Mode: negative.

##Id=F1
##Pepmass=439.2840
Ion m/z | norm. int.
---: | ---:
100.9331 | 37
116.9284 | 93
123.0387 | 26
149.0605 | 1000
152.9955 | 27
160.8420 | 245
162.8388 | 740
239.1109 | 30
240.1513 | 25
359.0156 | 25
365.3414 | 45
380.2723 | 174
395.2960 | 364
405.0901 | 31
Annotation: C28H39O4-; most likely C28H40O4 as [M-H]-. No structure assigned. The spectrum may be mixed. Observed at 387 s. CE 30.

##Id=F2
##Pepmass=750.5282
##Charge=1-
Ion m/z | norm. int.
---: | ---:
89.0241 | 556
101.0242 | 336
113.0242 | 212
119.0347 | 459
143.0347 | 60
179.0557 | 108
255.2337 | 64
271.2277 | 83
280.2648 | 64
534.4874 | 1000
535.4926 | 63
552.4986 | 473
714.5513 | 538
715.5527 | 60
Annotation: Tentative composition C40H77ClNO9-. This ion alone may not settle the call. Observed at 402 s. CE 30.
Peak formulas, by exact mass: 714.5513: C40H76NO9- | 552.4986: C34H66NO4- | 534.4874: C34H64NO3- | 280.2648: C18H34NO- | 271.2277: C16H31O3- | 179.0557: C6H11O6- | 143.0347: C6H7O4- | 119.0347: C4H7O4- | 113.0242: C5H5O3- | 101.0242: C4H5O3- | 89.0241: C3H5O3-

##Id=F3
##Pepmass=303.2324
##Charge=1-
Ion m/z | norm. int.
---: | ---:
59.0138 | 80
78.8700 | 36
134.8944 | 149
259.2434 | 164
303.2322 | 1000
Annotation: C20H31O2-; most likely C20H32O2 as [M-H]-. No structure assigned. Class: Fatty Acyls. Observed at 403 s. CE 30.
Peak formulas, by exact mass: 303.2322: C20H31O2- precursor | 259.2434: C19H31- | 59.0138: C2H3O2-

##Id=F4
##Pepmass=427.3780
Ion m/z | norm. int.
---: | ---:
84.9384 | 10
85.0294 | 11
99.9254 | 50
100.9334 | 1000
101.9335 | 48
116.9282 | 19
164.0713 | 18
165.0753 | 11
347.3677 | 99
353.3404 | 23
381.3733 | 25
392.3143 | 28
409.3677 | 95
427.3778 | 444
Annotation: C26H51O4-; most likely C26H52O4 as [M-H]-. No structure assigned. Some main peaks are unassigned, so the spectrum may be mixed. The spectrum may be mixed. Observed at 404 s. CE 30.

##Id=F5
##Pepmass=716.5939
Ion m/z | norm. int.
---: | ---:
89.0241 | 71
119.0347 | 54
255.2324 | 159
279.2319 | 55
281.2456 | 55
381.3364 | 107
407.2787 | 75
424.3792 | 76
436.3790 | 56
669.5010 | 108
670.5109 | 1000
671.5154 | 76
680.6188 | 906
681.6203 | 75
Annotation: Tentative composition C42H83ClNO5-. Class: Sphingolipids. A better scan would help confirm this. Observed at 408 s. CE 30.
Peak formulas, by exact mass: 680.6188: C42H82NO5- | 424.3792: C26H50NO3- | 381.3364: C24H45O3- | 279.2319: C18H31O2- | 255.2324: C16H31O2- | 119.0347: C4H7O4- | 89.0241: C3H5O3-

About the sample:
Organism or sample type: Mus musculus
Acquired on: Thermo Orbitrap Exploris 120
This injection: time: 8 weeks; extract: 80% methanol-water; strain: C57BL/6J; material: ileal contents; treatment: sodium fluoride (gavage); dose: 24 mg/kg
Data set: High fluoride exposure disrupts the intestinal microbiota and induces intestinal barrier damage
